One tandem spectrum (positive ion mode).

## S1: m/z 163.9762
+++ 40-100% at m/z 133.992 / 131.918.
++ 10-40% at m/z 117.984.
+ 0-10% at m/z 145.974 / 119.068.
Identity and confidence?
Likely inorganic or metal-containing ion. This scan alone may not settle the call. Elutes at 0.6 min.

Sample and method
Source: Homo sapiens
Instrument: LTQ Orbitrap Velos (Thermo Scientific)
Study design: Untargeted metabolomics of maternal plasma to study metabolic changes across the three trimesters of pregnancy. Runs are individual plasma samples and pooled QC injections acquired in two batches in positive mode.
Run details: material: maternal plasma
Study: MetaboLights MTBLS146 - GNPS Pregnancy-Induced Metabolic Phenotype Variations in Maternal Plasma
Keywords: Homo sapiens
Accession: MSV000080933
